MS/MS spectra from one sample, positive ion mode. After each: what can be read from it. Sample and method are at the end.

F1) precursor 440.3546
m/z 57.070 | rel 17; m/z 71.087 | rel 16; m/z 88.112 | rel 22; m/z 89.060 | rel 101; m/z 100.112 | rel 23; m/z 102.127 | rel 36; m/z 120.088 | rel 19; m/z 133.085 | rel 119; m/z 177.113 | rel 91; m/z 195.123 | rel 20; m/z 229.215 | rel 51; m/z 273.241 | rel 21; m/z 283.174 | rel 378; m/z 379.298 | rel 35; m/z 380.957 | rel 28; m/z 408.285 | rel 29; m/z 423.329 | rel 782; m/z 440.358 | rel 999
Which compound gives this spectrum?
[M+NH4]+ of C22H46O7; a weak lead is CCCCCCCCCCOCCOCCOCCOCCOCCOCCO or something close to it. Elutes at 1.2 min.
Peak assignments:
- 440.358: precursor
- 423.329: C22H47O7+ (NH3 lost)
- 283.174: C12H27O7+
- 229.215: C14H29O2+
- 177.113: C8H17O4+
- 133.085: C6H13O3+
- 89.060: C4H9O2+
Structure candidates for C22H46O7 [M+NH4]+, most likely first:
- 0.59 CCCCCCCCCCOCCOCCOCCOCCOCCOCCO
- 0.05 CC(C)CCCCCCCOCCOCCOCCOCCOCCOCCO
- 0.03 CCCCCC(CCC)COCCOCCOCCOCCOCCOCCO
- 0.33 other

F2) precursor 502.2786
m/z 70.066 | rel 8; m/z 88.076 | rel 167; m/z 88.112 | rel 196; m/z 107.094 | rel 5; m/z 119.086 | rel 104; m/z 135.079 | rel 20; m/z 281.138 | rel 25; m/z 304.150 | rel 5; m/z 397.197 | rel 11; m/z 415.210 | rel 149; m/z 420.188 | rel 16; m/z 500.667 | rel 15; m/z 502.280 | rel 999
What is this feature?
Formula candidates: C28H40NO7+ 0.31. By mass alone: 119.086 C9H11+, 88.112 C5H14N+, 88.076 C4H10NO+. Elutes at 1.2 min.

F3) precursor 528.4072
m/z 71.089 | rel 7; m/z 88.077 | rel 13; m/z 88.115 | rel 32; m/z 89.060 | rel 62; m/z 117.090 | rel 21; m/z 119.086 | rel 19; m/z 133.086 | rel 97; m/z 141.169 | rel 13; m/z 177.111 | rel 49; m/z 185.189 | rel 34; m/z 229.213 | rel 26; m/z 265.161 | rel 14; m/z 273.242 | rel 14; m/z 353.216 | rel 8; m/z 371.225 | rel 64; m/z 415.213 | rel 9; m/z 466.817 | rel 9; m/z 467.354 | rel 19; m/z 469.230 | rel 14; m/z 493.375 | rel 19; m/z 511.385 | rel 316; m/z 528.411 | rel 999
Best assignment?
[M+NH4]+ of C26H54O9; a weak lead is CCCCCCCCCCOCCOCCOCCOCCOCCOCCOCCOCCO or something close to it. Elutes at 1.2 min.
Peak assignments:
- 528.411: precursor
- 511.385: C26H55O9+ (NH3 lost)
- 493.375: C26H53O8+ (H2O + NH3 lost)
- 467.354: C24H51O8+ (C2H7NO lost)
- 371.225: C16H35O9+
- 273.242: C16H33O3+
- 229.213: C14H29O2+
- 185.189: C12H25O+
- 177.111: C8H17O4+
- 133.086: C6H13O3+
- 119.086: C9H11+
- 117.090: C6H13O2+
- 89.060: C4H9O2+
Structure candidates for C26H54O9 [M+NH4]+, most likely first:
- 0.55 CCCCCCCCCCOCCOCCOCCOCCOCCOCCOCCOCCO
- 0.04 CC(C)CCCCCCCOCCOCCOCCOCCOCCOCCOCCOCCO
- 0.04 CCCCCC(CCC)COCCOCCOCCOCCOCCOCCOCCOCCO
- 0.37 other

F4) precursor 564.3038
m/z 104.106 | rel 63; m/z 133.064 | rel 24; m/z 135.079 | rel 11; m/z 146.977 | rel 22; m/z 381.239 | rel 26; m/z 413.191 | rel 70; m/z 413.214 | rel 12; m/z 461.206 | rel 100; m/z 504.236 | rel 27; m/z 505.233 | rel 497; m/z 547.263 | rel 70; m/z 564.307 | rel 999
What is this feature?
A weak lead: LPC 20:5, C28H48NO7P, [M+Na]+. Elutes at 1.2 min.
Peak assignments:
- 564.307: precursor
- 505.233: C25H39NaO7P+ (C3H9N lost)
- 461.206: C23H35NaO6P+
- 133.064: C9H9O+
- 104.106: C5H14NO+

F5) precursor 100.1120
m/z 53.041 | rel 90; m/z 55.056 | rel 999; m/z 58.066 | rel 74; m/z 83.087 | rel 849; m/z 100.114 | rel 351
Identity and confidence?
Composition C6H14N+; not identified further. Elutes at 1.2 min.

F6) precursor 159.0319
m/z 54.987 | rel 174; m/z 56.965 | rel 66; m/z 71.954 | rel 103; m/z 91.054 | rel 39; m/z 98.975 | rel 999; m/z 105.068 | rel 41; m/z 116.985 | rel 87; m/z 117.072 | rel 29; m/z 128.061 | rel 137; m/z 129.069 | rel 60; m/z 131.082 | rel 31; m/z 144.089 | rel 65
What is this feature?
Reads as inorganic or metal-containing ion. Elutes at 1.2 min.

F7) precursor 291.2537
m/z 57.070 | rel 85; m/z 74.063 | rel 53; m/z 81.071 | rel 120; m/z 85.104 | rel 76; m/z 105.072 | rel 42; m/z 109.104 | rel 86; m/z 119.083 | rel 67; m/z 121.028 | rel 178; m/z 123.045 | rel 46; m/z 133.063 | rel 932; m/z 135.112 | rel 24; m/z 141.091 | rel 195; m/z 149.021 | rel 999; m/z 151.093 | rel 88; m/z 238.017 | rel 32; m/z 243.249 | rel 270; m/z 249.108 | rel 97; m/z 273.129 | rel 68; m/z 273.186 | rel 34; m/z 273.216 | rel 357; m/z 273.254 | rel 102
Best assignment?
Tentative composition C16H35O4+. The call may need more than this one scan. Elutes at 1.2 min.

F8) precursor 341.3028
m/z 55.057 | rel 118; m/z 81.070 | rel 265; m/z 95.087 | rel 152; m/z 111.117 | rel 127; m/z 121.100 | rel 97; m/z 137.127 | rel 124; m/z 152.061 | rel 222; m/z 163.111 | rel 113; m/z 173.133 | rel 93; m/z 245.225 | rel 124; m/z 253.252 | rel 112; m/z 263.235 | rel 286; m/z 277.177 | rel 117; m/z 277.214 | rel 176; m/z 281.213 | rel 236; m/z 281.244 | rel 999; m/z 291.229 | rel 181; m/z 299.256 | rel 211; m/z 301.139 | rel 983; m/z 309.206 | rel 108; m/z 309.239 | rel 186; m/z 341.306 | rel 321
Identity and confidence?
Tentative composition C21H41O3+. A better scan would help confirm this. Elutes at 1.2 min.

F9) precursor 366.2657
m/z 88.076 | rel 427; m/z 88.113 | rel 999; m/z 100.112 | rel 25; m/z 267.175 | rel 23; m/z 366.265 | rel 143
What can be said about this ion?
Tentative composition C21H36NO4+. Elutes at 1.2 min.
Peak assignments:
- 366.265: precursor
- 88.113: C5H14N+
- 88.076: C4H10NO+

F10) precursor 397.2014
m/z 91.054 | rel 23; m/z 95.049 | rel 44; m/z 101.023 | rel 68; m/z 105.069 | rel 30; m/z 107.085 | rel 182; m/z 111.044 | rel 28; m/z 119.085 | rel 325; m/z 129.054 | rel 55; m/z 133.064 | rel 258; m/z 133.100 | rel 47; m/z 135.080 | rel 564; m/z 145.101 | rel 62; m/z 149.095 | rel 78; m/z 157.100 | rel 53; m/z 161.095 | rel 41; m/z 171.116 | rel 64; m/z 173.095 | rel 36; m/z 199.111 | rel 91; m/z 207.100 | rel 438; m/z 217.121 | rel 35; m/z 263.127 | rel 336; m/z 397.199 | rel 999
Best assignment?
Tentative composition C24H29O5+. Elutes at 1.2 min.
Peak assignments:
- 397.199: precursor
- 263.127: C15H19O4+
- 217.121: C14H17O2+
- 207.100: C12H15O3+
- 199.111: C14H15O+
- 173.095: C12H13O+
- 171.116: C13H15+
- 161.095: C11H13O+
- 157.100: C12H13+
- 149.095: C10H13O+
- 145.101: C11H13+
- 135.080: C9H11O+
- 133.100: C10H13+
- 133.064: C9H9O+
- 129.054: C6H9O3+
- 119.085: C9H11+
- 111.044: C6H7O2+
- 107.085: C8H11+
- 105.069: C8H9+
- 101.023: C4H5O3+
- 95.049: C6H7O+
- 91.054: C7H7+
Structure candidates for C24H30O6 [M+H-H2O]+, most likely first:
- 0.10 Dimethyldibenzylidene sorbitol, Cc1ccc(C2OC3COC(c4ccc(C)c(C)c4)OC3C(C(O)CO)O2)cc1C
- 0.03 Cc1cc(C)cc(C2OC3COC(c4cc(C)cc(C)c4)OC3C(C(O)CO)O2)c1
- 0.87 other

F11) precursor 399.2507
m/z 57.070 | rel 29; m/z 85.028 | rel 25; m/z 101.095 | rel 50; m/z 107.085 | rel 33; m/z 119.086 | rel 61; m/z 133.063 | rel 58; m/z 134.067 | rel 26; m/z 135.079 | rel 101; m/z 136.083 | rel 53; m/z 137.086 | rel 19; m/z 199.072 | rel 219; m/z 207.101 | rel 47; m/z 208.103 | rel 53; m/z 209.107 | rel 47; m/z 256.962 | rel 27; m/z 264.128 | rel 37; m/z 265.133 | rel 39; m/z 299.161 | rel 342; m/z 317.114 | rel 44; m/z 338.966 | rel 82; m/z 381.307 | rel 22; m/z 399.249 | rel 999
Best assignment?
[M+H]+ of C18H39O7P; best candidate, uncertain: Tri(butoxyethyl)phosphate, CCCCOCCOP(=O)(OCCOCCCC)OCCOCCCC. Elutes at 1.2 min.
Peak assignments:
- 399.249: precursor
- 299.161: C12H28O6P+
- 207.101: C12H15O3+
- 199.072: C6H16O5P+
- 135.079: C9H11O+
- 133.063: C9H9O+
- 119.086: C9H11+
- 107.085: C8H11+
- 101.095: C6H13O+
- 85.028: C4H5O2+
- 57.070: C4H9+
Structure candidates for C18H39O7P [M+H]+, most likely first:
- 0.75 Tri(butoxyethyl)phosphate, CCCCOCCOP(=O)(OCCOCCCC)OCCOCCCC
- 0.04 tris[1-(2-methylpropoxy)ethyl] phosphate, CC(C)COC(C)OP(=O)(OC(C)OCC(C)C)OC(C)OCC(C)C
- 0.21 other

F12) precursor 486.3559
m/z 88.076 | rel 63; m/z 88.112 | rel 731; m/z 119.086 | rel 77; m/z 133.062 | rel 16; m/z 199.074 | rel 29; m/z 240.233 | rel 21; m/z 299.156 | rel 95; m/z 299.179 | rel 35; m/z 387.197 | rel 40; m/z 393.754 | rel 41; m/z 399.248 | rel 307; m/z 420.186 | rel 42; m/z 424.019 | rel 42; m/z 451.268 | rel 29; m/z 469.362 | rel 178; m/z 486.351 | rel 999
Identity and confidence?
[2M+NH4]+ of C15H22O2; best candidate, uncertain: 3,5-Ditert-butyl-4-hydroxybenzaldehyde, CC(C)(C)c1cc(C=O)cc(C(C)(C)C)c1O. This ion alone may not settle the call. Elutes at 1.2 min.
Peak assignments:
- 486.351: precursor
- 399.248: C25H35O4+ (C5H13N lost)
- 119.086: C9H11+
- 88.112: C5H14N+
- 88.076: C4H10NO+

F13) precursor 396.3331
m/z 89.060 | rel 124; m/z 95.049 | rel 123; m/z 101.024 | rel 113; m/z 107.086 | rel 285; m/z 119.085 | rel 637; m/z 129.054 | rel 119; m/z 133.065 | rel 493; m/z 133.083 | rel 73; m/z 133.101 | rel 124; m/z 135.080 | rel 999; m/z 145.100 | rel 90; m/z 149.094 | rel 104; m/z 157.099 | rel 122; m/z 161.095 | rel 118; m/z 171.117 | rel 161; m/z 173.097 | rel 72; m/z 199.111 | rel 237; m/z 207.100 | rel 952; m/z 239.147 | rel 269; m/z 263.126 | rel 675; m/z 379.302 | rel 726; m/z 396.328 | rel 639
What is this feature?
Ion C20H46NO6+, likely [M+NH4]+ of C20H42O6; structure open. Elutes at 1.2 min.
Peak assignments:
- 396.328: precursor
- 379.302: C20H43O6+ (NH3 lost)
- 239.147: C10H23O6+
- 171.117: C13H15+
- 161.095: C11H13O+
- 157.099: C12H13+
- 149.094: C10H13O+
- 145.100: C11H13+
- 135.080: C9H11O+
- 133.101: C10H13+
- 133.065: C9H9O+
- 129.054: C6H9O3+
- 119.085: C9H11+
- 107.086: C8H11+
- 101.024: C4H5O3+
- 95.049: C6H7O+
- 89.060: C4H9O2+
Structure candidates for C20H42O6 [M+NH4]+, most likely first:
- 0.47 2-[2-[2-[2-(2-decoxyethoxy)ethoxy]ethoxy]ethoxy]ethanol, CCCCCCCCCCOCCOCCOCCOCCOCCO
- 0.53 other

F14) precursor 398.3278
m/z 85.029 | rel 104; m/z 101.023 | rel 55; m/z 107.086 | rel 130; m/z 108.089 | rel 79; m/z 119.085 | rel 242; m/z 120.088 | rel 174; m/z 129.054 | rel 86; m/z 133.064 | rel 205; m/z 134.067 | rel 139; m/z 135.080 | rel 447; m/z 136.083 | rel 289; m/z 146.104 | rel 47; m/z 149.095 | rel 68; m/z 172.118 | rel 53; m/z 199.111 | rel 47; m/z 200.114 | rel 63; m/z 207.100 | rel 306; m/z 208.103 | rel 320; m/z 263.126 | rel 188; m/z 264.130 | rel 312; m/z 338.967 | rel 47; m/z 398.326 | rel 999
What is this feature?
Tentative composition C23H44NO4+. Elutes at 1.2 min.

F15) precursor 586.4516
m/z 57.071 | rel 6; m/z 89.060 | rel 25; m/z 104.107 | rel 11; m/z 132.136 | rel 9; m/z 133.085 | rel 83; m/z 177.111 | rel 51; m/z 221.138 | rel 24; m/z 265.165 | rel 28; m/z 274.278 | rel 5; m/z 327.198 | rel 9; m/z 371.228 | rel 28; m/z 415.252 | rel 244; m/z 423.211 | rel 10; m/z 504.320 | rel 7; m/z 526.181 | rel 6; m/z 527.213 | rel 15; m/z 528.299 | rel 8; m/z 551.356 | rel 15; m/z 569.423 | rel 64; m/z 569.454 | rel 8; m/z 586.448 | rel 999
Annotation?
[M+NH4]+ of C29H60O10; a weak lead is CCCCCCCCCCCOCCOCCOCCOCCOCCOCCOCCOCCOCCO or something close to it. Elutes at 1.2 min.
Peak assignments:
- 586.448: precursor
- 569.423: C29H61O10+ (NH3 lost)
- 415.252: C18H39O10+
- 371.228: C16H35O9+
- 265.165: C12H25O6+
- 221.138: C10H21O5+
- 177.111: C8H17O4+
- 133.085: C6H13O3+
- 89.060: C4H9O2+
Structure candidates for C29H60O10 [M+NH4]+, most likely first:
- 0.24 CCCCCCCCCCCOCCOCCOCCOCCOCCOCCOCCOCCOCCO
- 0.05 CCCCCCCCCC(C)OCCOCCOCCOCCOCCOCCOCCOCCOCCO (in silico)
- 0.71 other

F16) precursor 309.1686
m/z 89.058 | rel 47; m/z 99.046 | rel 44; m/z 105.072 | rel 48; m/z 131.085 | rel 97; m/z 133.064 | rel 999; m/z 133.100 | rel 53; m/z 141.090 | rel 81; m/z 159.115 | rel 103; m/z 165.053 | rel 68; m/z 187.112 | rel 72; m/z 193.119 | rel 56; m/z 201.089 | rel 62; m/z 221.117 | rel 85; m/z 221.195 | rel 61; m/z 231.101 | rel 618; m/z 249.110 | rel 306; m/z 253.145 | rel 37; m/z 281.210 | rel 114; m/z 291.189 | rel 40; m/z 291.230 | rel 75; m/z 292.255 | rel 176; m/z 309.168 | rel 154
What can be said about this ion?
Ion C17H25O5+, likely [M+H]+ of C17H24O5; structure open. Elutes at 1.3 min.
Peak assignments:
- 309.168: precursor
- 249.110: C14H17O4+ (C3H8O lost)
- 231.101: C14H15O3+ (C3H10O2 lost)
- 221.117: C13H17O3+ (C4H8O2 lost)
- 187.112: C13H15O+
- 165.053: C9H9O3+
- 159.115: C12H15+
- 141.090: C8H13O2+
- 133.100: C10H13+
- 133.064: C9H9O+
- 131.085: C10H11+

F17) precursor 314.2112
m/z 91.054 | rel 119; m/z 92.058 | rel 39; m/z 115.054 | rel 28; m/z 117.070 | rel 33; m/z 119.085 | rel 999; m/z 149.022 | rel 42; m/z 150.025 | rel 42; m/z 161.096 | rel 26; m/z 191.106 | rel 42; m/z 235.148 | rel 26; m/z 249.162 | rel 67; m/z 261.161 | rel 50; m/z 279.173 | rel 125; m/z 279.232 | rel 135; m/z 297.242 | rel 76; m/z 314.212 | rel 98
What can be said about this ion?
Ion C20H28NO2+, likely [M+NH4]+ of C20H24O2; structure open. Elutes at 1.3 min.
Peak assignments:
- 314.212: precursor
- 279.173: C20H23O+ (H2O + NH3 lost)
- 261.161: C20H21+ (2 H2O + NH3 lost)
- 249.162: C19H21+ (CH7NO2 lost)
- 191.106: C12H15O2+
- 119.085: C9H11+
- 91.054: C7H7+

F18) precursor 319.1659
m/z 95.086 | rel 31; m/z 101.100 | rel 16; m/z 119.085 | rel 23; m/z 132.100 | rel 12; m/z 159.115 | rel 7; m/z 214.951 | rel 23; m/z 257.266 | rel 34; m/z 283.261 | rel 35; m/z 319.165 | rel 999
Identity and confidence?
Composition C20H24NaO2+; not identified further. This ion alone may not settle the call. Elutes at 1.3 min.

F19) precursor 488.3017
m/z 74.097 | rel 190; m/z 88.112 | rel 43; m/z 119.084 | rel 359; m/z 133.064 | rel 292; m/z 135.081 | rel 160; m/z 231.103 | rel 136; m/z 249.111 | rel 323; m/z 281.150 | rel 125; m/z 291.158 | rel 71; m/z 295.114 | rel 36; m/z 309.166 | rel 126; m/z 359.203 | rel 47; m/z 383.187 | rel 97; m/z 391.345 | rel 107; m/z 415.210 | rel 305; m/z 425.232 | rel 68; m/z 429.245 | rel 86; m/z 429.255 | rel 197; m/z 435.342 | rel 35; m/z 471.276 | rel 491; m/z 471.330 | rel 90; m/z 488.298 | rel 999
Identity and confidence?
Tentative composition C28H42NO6+. Elutes at 1.3 min.
Peak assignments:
- 488.298: precursor
- 471.276: C28H39O6+ (NH3 lost)
- 425.232: C26H33O5+ (C2H9NO lost)
- 415.210: C24H31O6+ (C4H11N lost)
- 359.203: C25H27O2+
- 309.166: C17H25O5+
- 295.114: C15H19O6+
- 291.158: C17H23O4+
- 281.150: C19H21O2+
- 249.111: C14H17O4+
- 135.081: C9H11O+
- 133.064: C9H9O+
- 119.084: C9H11+

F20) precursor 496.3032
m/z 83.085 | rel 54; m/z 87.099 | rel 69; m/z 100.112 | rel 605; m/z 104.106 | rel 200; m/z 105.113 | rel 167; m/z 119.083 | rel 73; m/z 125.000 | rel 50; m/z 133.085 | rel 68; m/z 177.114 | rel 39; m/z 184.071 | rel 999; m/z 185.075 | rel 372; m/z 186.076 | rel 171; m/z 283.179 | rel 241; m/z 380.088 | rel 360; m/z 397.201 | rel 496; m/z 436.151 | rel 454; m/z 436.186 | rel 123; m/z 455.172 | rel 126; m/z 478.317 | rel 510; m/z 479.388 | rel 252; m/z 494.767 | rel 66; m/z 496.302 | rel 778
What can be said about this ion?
By mass alone: 105.113 C3H13N4+, 104.106 C5H14NO+, 100.112 C6H14N+, 83.085 C6H11+. Commonly read as 104.106 (choline), though other structures fit. Elutes at 1.3 min.

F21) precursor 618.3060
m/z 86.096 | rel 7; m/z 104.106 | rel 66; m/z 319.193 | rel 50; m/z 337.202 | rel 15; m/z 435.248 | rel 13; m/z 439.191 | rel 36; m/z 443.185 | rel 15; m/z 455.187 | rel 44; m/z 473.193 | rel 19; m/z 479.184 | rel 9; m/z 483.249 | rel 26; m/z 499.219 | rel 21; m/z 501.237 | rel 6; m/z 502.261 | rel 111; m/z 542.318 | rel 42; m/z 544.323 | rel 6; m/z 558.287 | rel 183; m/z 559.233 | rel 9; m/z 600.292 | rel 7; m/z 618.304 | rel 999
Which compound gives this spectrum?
Losses from the precursor: C2H4O2 to 558.287. By mass alone: 104.106 C5H14NO+. Commonly read as 104.106 (choline), though other structures fit. Elutes at 1.3 min.

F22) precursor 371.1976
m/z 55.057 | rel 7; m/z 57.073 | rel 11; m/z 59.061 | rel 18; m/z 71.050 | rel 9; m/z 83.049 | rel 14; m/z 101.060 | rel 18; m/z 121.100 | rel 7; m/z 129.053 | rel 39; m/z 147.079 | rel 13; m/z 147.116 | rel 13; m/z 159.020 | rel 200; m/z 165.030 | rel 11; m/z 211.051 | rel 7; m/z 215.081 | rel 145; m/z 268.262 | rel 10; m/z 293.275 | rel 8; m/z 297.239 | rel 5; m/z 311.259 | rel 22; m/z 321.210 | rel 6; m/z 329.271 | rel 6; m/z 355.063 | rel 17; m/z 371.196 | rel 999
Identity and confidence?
Formula candidates: C21H27N2O4+ 0.12. By mass alone: 59.061 C2H7N2+. Elutes at 1.3 min.

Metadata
Run type: pooled QC
Data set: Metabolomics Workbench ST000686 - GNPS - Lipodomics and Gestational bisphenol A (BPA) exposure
